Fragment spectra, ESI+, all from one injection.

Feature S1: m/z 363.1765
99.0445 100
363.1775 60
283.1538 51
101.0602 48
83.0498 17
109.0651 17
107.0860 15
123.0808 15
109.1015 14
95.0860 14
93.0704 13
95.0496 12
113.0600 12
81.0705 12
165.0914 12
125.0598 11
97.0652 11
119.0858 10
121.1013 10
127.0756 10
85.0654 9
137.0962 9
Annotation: Best ion formula, uncertain: C18H28NaO6+. This ion alone may not settle the call. (p = 0.62). Retention time: 476 s.
Assigned peaks: 363.1775 = C18H28NaO6+ precursor; 283.1538 = C15H23O5+; 165.0914 = C10H13O2+; 127.0756 = C7H11O2+; 125.0598 = C7H9O2+; 119.0858 = C9H11+; 113.0600 = C6H9O2+; 109.1015 = C8H13+; 109.0651 = C7H9O+; 107.0860 = C8H11+; 101.0602 = C5H9O2+; 99.0445 = C5H7O2+; 97.0652 = C6H9O+; 95.0860 = C7H11+; 95.0496 = C6H7O+; 93.0704 = C7H9+; 85.0654 = C5H9O+; 83.0498 = C5H7O+; 81.0705 = C6H9+

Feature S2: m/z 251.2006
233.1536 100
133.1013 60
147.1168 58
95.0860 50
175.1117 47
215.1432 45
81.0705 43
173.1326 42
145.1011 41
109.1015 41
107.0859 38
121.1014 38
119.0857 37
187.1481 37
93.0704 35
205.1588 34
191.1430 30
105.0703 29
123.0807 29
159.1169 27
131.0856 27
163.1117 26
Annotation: Ion C16H27O2+, likely [M+H]+ of C16H26O2; structure open. (p = 0.77). Retention time: 485 s.
Assigned peaks: 205.1588 = C14H21O+; 191.1430 = C13H19O+; 187.1481 = C14H19+; 173.1326 = C13H17+; 163.1117 = C11H15O+; 147.1168 = C11H15+; 131.0856 = C10H11+; 119.0857 = C9H11+; 109.1015 = C8H13+; 107.0859 = C8H11+; 105.0703 = C8H9+; 95.0860 = C7H11+; 93.0704 = C7H9+; 81.0705 = C6H9+

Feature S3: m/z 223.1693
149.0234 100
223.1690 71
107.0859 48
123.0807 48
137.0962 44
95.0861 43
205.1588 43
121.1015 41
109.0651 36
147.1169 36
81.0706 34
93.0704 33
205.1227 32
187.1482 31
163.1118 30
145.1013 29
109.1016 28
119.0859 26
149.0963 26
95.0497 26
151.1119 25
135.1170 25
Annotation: Ion formula C14H23O2+; adduct and structure open. (p = 1.00). Retention time: 544 s.
Assigned peaks: 223.1690 = C14H23O2+ precursor; 205.1588 = C14H21O+; 187.1482 = C14H19+; 163.1118 = C11H15O+; 151.1119 = C10H15O+; 149.0963 = C10H13O+; 147.1169 = C11H15+; 145.1013 = C11H13+; 135.1170 = C10H15+; 119.0859 = C9H11+; 109.1016 = C8H13+; 109.0651 = C7H9O+; 107.0859 = C8H11+; 95.0861 = C7H11+; 95.0497 = C6H7O+; 93.0704 = C7H9+; 81.0706 = C6H9+

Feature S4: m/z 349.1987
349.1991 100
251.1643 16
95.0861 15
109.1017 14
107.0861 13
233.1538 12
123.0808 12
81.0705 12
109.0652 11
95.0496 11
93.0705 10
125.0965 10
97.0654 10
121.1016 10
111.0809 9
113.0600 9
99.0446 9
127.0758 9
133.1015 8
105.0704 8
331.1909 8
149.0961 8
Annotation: Ion C18H30NaO5+, likely [M+Na]+ of C18H30O5; structure open. This scan alone may not settle the call. (p = 0.77). Retention time: 523 s.
Assigned peaks: 349.1991 = C18H30NaO5+ precursor; 251.1643 = C15H23O3+; 233.1538 = C15H21O2+; 149.0961 = C10H13O+; 127.0758 = C7H11O2+; 125.0965 = C8H13O+; 113.0600 = C6H9O2+; 111.0809 = C7H11O+; 109.1017 = C8H13+; 109.0652 = C7H9O+; 107.0861 = C8H11+; 105.0704 = C8H9+; 99.0446 = C5H7O2+; 97.0654 = C6H9O+; 95.0861 = C7H11+; 95.0496 = C6H7O+; 93.0705 = C7H9+; 81.0705 = C6H9+

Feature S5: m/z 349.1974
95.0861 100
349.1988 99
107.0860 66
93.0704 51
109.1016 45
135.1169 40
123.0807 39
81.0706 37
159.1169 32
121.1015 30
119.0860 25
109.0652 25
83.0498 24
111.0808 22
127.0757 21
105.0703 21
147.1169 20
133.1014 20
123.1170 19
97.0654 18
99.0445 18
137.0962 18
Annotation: Tentative formulas, best first: C15H29N2O7+ 0.23. Low-mass fragments fit 159.1169 C12H15+, 147.1169 C11H15+, 135.1169 C10H15+, 127.0757 C7H11O2+, 123.1170 C9H15+, 119.0860 C9H11+, 111.0808 C7H11O+, 109.1016 C8H13+, 109.0652 C7H9O+, 107.0860 C8H11+, 105.0703 C8H9+, 99.0445 C5H7O2+, 97.0654 C6H9O+, 95.0861 C7H11+, 93.0704 C7H9+, 83.0498 C5H7O+, 81.0706 C6H9+. Retention time: 545 s.

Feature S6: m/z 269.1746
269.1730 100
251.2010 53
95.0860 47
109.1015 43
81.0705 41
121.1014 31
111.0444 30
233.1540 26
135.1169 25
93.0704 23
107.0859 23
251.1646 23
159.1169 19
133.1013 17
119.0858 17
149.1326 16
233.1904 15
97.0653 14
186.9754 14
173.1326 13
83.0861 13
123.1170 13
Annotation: Precursor loses H2O to 251.1646, 2 H2O to 233.1540, C6H10O4 to 123.1170. Low-mass fragments fit 149.1326 C11H17+, 135.1169 C10H15+, 123.1170 C9H15+, 119.0858 C9H11+, 111.0444 C6H7O2+, 109.1015 C8H13+, 107.0859 C8H11+, 97.0653 C6H9O+, 95.0860 C7H11+, 93.0704 C7H9+, 83.0861 C6H11+, 81.0705 C6H9+. Retention time: 508 s.

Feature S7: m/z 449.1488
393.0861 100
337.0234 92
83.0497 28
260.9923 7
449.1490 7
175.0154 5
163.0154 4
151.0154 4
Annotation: Tentatively CC(C)(C)c1ccc(OP2(=O)OCC3(COP(=O)(O)OC3)CO2)c(C(C)(C)C)c1 (C19H30O8P2, [M+H]+). (p = 0.51). Retention time: 494 s.
Ranked candidates for C19H30O8P2 [M+H]+: CC(C)(C)c1ccc(OP2(=O)OCC3(COP(=O)(O)OC3)CO2)c(C(C)(C)C)c1 51%; none of these 49%
Assigned peaks: 449.1490 = C19H31O8P2+ precursor; 393.0861 = C15H23O8P2+; 260.9923 = C5H11O8P2+; 175.0154 = C6H8O4P+; 163.0154 = C5H8O4P+; 151.0154 = C4H8O4P+; 83.0497 = C5H7O+

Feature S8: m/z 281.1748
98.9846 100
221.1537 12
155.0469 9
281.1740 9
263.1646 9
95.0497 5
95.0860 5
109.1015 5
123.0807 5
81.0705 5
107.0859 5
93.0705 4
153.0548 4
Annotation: Ion formula C16H25O4+; adduct and structure open. Much of the strong signal is not assigned to this ion. Retention time: 516 s.

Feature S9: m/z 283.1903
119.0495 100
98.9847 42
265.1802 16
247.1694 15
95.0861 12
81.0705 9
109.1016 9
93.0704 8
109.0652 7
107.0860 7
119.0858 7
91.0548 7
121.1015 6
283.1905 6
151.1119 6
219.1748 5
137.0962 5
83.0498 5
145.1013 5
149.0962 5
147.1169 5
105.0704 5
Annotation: Ion C16H27O4+, likely [M+H]+ of C16H26O4; structure open. (p = 0.80). Retention time: 521 s.
Assigned peaks: 283.1905 = C16H27O4+ precursor; 265.1802 = C16H25O3+; 247.1694 = C16H23O2+; 219.1748 = C15H23O+; 151.1119 = C10H15O+; 149.0962 = C10H13O+; 147.1169 = C11H15+; 145.1013 = C11H13+; 119.0858 = C9H11+; 119.0495 = C8H7O+; 109.1016 = C8H13+; 109.0652 = C7H9O+; 107.0860 = C8H11+; 105.0704 = C8H9+; 95.0861 = C7H11+; 93.0704 = C7H9+; 91.0548 = C7H7+; 83.0498 = C5H7O+; 81.0705 = C6H9+

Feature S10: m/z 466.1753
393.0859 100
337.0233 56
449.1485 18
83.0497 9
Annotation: Best ion formula, uncertain: C19H34NO8P2+. This ion alone may not settle the call. Retention time: 496 s.

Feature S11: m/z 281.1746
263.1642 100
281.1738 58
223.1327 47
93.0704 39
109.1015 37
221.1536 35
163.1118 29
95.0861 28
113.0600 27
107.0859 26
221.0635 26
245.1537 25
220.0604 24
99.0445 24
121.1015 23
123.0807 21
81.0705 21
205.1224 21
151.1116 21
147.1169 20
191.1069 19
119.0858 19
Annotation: Ion C16H25O4+, likely [M+H]+ of C16H24O4; structure open. (p = 0.75). Retention time: 509 s.
Assigned peaks: 281.1738 = C16H25O4+ precursor; 263.1642 = C16H23O3+; 245.1537 = C16H21O2+; 223.1327 = C13H19O3+; 221.1536 = C14H21O2+; 205.1224 = C13H17O2+; 191.1069 = C12H15O2+; 163.1118 = C11H15O+; 151.1116 = C10H15O+; 147.1169 = C11H15+; 119.0858 = C9H11+; 113.0600 = C6H9O2+; 109.1015 = C8H13+; 107.0859 = C8H11+; 99.0445 = C5H7O2+; 95.0861 = C7H11+; 93.0704 = C7H9+; 81.0705 = C6H9+

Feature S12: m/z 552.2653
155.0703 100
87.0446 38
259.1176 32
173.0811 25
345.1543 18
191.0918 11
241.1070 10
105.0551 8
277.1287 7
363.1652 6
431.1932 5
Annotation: Likely CC(O)CC(=O)OC(C)CC(=O)OC(C)CC(=O)OC(C)CC(=O)OC(C)CC(=O)OC(C)CC(=O)O (C24H38O13, [M+NH4]+). (p = 0.74). Retention time: 481 s.
Ranked candidates for C24H38O13 [M+NH4]+: CC(O)CC(=O)OC(C)CC(=O)OC(C)CC(=O)OC(C)CC(=O)OC(C)CC(=O)OC(C)CC(=O)O 74%; none of these 26%
Assigned peaks: 431.1932 = C20H31O10+; 363.1652 = C16H27O9+; 345.1543 = C16H25O8+; 277.1287 = C12H21O7+; 259.1176 = C12H19O6+; 241.1070 = C12H17O5+; 191.0918 = C8H15O5+; 173.0811 = C8H13O4+; 155.0703 = C8H11O3+; 105.0551 = C4H9O3+; 87.0446 = C4H7O2+

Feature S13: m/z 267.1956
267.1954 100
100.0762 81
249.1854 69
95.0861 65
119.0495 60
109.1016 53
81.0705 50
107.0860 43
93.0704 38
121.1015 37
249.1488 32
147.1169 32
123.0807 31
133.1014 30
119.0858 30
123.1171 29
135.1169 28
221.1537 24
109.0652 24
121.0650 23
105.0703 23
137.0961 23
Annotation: Ion formula C16H27O3+; adduct and structure open. (p = 0.99). Retention time: 528 s.
Assigned peaks: 267.1954 = C16H27O3+ precursor; 249.1854 = C16H25O2+; 221.1537 = C14H21O2+; 147.1169 = C11H15+; 135.1169 = C10H15+; 123.1171 = C9H15+; 121.0650 = C8H9O+; 119.0858 = C9H11+; 119.0495 = C8H7O+; 109.1016 = C8H13+; 109.0652 = C7H9O+; 107.0860 = C8H11+; 105.0703 = C8H9+; 95.0861 = C7H11+; 93.0704 = C7H9+; 81.0705 = C6H9+

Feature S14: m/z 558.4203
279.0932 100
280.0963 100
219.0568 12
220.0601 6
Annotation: Ion formula C27H60NO10+; adduct and structure open. This scan alone may not settle the call. Retention time: 501 s.

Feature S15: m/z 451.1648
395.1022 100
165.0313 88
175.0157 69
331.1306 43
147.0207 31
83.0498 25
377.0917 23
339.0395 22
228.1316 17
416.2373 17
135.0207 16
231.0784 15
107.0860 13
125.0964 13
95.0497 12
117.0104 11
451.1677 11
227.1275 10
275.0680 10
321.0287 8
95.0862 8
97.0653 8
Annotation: Tentative formulas, best first: C19H33O8P2+ 0.23. Precursor loses C4H8 to 395.1022. Low-mass fragments fit 125.0964 C8H13O+, 107.0860 C8H11+, 97.0653 C6H9O+, 95.0862 C7H11+, 95.0497 C6H7O+, 83.0498 C5H7O+. Retention time: 473 s.

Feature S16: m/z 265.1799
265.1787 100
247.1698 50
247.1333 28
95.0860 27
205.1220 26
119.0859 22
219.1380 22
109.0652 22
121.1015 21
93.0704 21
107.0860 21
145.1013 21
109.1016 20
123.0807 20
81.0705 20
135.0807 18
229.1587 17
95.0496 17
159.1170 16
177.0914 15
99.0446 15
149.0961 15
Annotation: Precursor loses H2O to 247.1698, 2 H2O to 229.1587, C2H6O to 219.1380. Low-mass fragments fit 159.1170 C12H15+, 149.0961 C10H13O+, 145.1013 C11H13+, 119.0859 C9H11+, 109.1016 C8H13+, 109.0652 C7H9O+, 107.0860 C8H11+, 99.0446 C5H7O2+, 95.0860 C7H11+, 95.0496 C6H7O+, 93.0704 C7H9+, 81.0705 C6H9+. Retention time: 484 s.

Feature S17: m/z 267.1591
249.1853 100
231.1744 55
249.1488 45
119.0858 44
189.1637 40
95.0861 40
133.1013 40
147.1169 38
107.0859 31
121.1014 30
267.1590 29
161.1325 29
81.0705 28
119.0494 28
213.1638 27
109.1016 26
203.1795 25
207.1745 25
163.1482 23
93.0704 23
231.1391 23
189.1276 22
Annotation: Ion formula C15H23O4+; adduct and structure open. (p = 1.00). Retention time: 481 s.
Assigned peaks: 267.1590 = C15H23O4+ precursor; 249.1488 = C15H21O3+; 231.1391 = C15H19O2+; 189.1637 = C14H21+; 189.1276 = C13H17O+; 163.1482 = C12H19+; 161.1325 = C12H17+; 147.1169 = C11H15+; 119.0858 = C9H11+; 119.0494 = C8H7O+; 109.1016 = C8H13+; 107.0859 = C8H11+; 95.0861 = C7H11+; 93.0704 = C7H9+; 81.0705 = C6H9+

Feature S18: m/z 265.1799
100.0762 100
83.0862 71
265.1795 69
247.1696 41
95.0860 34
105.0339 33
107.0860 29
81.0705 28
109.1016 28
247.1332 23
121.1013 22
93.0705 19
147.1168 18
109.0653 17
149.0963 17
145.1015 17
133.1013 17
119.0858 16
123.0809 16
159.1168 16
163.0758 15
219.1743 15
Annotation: Ion formula C16H25O3+; adduct and structure open. (p = 1.00). Retention time: 546 s.
Assigned peaks: 265.1795 = C16H25O3+ precursor; 247.1696 = C16H23O2+; 219.1743 = C15H23O+; 163.0758 = C10H11O2+; 159.1168 = C12H15+; 149.0963 = C10H13O+; 147.1168 = C11H15+; 145.1015 = C11H13+; 119.0858 = C9H11+; 109.1016 = C8H13+; 109.0653 = C7H9O+; 107.0860 = C8H11+; 105.0339 = C7H5O+; 95.0860 = C7H11+; 93.0705 = C7H9+; 83.0862 = C6H11+; 81.0705 = C6H9+

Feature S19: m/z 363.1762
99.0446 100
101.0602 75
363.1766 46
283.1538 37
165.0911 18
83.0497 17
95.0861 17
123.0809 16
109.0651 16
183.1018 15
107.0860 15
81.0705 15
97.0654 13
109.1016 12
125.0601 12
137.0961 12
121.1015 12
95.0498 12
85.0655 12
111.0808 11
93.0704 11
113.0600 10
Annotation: Low-mass fragments fit 125.0601 C7H9O2+, 113.0600 C6H9O2+, 111.0808 C7H11O+, 109.1016 C8H13+, 109.0651 C7H9O+, 107.0860 C8H11+, 101.0602 C5H9O2+, 99.0446 C5H7O2+, 97.0654 C6H9O+, 95.0861 C7H11+, 95.0498 C6H7O+, 93.0704 C7H9+, 83.0497 C5H7O+, 81.0705 C6H9+. Retention time: 490 s.

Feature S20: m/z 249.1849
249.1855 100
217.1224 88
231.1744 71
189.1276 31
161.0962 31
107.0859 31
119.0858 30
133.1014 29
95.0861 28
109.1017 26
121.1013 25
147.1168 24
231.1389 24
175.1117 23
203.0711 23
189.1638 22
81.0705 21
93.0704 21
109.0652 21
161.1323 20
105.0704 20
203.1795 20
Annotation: Ion formula C16H25O2+; adduct and structure open. (p = 1.00). Retention time: 546 s.
Assigned peaks: 249.1855 = C16H25O2+ precursor; 231.1744 = C16H23O+; 203.1795 = C15H23+; 189.1638 = C14H21+; 189.1276 = C13H17O+; 175.1117 = C12H15O+; 161.1323 = C12H17+; 161.0962 = C11H13O+; 147.1168 = C11H15+; 119.0858 = C9H11+; 109.1017 = C8H13+; 109.0652 = C7H9O+; 107.0859 = C8H11+; 105.0704 = C8H9+; 95.0861 = C7H11+; 93.0704 = C7H9+; 81.0705 = C6H9+

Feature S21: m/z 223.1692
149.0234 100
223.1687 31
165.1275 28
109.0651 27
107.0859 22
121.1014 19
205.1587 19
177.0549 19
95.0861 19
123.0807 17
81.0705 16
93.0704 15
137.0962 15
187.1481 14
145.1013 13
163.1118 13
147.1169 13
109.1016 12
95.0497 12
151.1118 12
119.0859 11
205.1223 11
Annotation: Ion formula C14H23O2+; adduct and structure open. (p = 1.00). Retention time: 538 s.
Ranked candidates for C14H22O2 [M+H]+: CC1=C(C=CC(C)(C)O)C(C)(C)CCC1=O 10%; none of these 90%
Assigned peaks: 223.1687 = C14H23O2+ precursor; 205.1587 = C14H21O+; 187.1481 = C14H19+; 165.1275 = C11H17O+; 163.1118 = C11H15O+; 151.1118 = C10H15O+; 147.1169 = C11H15+; 145.1013 = C11H13+; 119.0859 = C9H11+; 109.1016 = C8H13+; 109.0651 = C7H9O+; 107.0859 = C8H11+; 95.0861 = C7H11+; 95.0497 = C6H7O+; 93.0704 = C7H9+; 81.0705 = C6H9+

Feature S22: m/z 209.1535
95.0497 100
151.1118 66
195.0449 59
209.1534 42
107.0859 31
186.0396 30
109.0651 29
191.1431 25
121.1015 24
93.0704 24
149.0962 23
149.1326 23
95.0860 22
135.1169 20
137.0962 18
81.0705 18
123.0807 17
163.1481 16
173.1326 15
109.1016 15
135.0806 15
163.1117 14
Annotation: Ion C13H21O2+, likely [M+H]+ of C13H20O2; structure open. (p = 0.77). Retention time: 498 s.
Assigned peaks: 209.1534 = C13H21O2+ precursor; 191.1431 = C13H19O+; 173.1326 = C13H17+; 163.1481 = C12H19+; 163.1117 = C11H15O+; 151.1118 = C10H15O+; 149.1326 = C11H17+; 149.0962 = C10H13O+; 135.1169 = C10H15+; 109.1016 = C8H13+; 109.0651 = C7H9O+; 107.0859 = C8H11+; 95.0860 = C7H11+; 95.0497 = C6H7O+; 93.0704 = C7H9+; 81.0705 = C6H9+

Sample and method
Organism listed for the study: Lingulodinium
Acquired on: Q Exactive
Method: positive mode
Setting: coastal pier, red tide bloom
Material: sea spray aerosol (PPL extracted)
Study: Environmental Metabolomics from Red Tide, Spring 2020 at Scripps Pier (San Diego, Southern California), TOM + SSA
